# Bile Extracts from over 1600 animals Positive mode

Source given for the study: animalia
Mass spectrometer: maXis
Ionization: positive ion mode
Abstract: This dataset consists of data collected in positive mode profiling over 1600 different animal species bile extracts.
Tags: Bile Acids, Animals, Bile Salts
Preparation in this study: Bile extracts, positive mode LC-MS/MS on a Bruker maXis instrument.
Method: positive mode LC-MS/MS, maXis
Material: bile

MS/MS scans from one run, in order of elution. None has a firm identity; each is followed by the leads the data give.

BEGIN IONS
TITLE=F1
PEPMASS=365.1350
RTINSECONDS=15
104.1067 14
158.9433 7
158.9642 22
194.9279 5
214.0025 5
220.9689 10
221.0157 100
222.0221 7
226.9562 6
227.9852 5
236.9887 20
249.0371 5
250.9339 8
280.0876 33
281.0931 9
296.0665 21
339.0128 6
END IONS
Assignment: Tentative composition C20H22NaO5+. This ion alone may not settle the call. Some main peaks are unassigned, so the spectrum may be mixed.

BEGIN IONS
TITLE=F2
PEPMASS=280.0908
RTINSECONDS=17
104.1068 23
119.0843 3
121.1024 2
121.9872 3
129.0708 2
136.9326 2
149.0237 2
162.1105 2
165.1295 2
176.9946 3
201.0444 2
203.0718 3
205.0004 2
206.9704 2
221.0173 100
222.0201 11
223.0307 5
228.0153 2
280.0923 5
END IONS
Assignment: [M+Na]+ of C8H20NO6P, probably Glycero-3-phosphocholine, C[N+](C)(C)CCOP(=O)([O-])OCC(O)CO. Likely class: Glycerophospholipids. Estimated probability 0.75.
Ranked candidates for C8H20NO6P [M+Na]+: Glycero-3-phosphocholine, C[N+](C)(C)CCOP(=O)([O-])OCC(O)CO: 0.75 | something else: 0.25
Annotated peaks: 280.0923 precursor | 221.0173 C5H11NaO6P+ (*CCOP(=O)([O-])OCC(O)CO) | 104.1068 C5H14NO+ choline

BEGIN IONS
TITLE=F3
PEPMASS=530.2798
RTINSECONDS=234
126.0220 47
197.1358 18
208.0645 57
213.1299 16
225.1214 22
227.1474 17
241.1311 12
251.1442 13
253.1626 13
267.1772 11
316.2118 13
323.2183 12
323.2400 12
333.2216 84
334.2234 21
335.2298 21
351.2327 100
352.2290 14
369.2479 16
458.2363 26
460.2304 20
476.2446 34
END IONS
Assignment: Likely formula C26H43NO8S ([M+H]+, ion C26H44NO8S+). Likely class: Steroids and steroid derivatives. Estimated probability 0.72.
Annotated peaks: 476.2446 C26H38NO5S+ (3 H2O lost) | 458.2363 C26H36NO4S+ (H8O4 lost) | 323.2183 C19H31O4+ | 316.2118 C16H30NO5+ | 227.1474 C13H23OS+ | 213.1299 C12H21OS+ | 208.0645 C7H14NO4S+ | 197.1358 C12H21S+ | 126.0220 C2H8NO3S+

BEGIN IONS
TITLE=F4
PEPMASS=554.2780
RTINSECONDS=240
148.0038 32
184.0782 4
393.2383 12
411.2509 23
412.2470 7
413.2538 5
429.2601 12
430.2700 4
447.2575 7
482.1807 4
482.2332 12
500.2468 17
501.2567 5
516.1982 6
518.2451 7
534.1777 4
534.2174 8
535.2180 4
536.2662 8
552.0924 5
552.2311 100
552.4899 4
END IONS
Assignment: Likely formula C26H45NO8S ([M+Na]+, ion C26H45NNaO8S+). Likely class: Steroids and steroid derivatives. Estimated probability 0.94.
Annotated peaks: 536.2662 C26H43NNaO7S+ (H2O lost) | 482.1807 C21H33NNaO8S+ (C5H12 lost)

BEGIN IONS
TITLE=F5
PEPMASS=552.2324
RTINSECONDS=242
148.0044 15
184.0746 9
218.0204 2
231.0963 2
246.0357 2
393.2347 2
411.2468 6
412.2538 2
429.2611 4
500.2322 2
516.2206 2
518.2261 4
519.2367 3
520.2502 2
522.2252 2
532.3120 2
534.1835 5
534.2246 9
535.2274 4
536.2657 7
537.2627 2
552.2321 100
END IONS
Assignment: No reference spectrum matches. Formula: undetermined. Mass differences fit H2O to 534.2246, CH2O to 522.2252.

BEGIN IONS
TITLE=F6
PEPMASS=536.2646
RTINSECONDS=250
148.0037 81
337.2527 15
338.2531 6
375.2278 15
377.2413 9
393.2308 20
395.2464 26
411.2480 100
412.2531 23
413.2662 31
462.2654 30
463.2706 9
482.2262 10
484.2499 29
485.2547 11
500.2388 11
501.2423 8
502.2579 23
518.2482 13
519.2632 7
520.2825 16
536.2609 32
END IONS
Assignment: Likely formula C26H43NO7S ([M+Na]+, ion C26H43NNaO7S+). Likely class: Steroids and steroid derivatives. This scan alone may not settle the call. Estimated probability 0.88.
Annotated peaks: 536.2609 precursor | 411.2480 C24H36NaO4+ | 395.2464 C19H39O6S+ | 393.2308 C19H37O6S+

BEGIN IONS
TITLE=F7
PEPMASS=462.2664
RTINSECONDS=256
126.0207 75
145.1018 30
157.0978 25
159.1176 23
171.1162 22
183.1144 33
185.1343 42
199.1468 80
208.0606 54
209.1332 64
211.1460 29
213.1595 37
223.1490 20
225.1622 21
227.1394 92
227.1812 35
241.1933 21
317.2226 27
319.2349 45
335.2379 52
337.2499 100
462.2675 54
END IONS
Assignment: Tentative composition C26H40NO4S+. Estimated probability 0.64.
Annotated peaks: 462.2675 precursor | 337.2499 C24H33O+ | 241.1933 C18H25+ | 227.1812 C14H27S+ | 225.1622 C17H21+ | 211.1460 C16H19+ | 209.1332 C16H17+ | 208.0606 C10H10NO4+ | 199.1468 C15H19+ | 185.1343 C11H21S+ | 171.1162 C13H15+ | 159.1176 C12H15+ | 145.1018 C11H13+ | 126.0207 C2H8NO3S+

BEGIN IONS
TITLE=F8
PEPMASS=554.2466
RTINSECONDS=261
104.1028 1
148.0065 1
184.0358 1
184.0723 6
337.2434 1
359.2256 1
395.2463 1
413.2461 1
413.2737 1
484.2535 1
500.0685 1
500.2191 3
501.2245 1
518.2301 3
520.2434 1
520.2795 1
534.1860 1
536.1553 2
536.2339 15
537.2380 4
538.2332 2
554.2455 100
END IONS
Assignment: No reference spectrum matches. Tentative formulas, best first: C27H42NO7P2+, score 0.80. If right, neutral C27H41NO7P2, [M+H]+. Under C27H42NO7P2+: assigned ions: 536.2339 C27H40NO6P2+, 184.0723 C5H15NO4P+. Mass differences fit H2O to 536.2339.
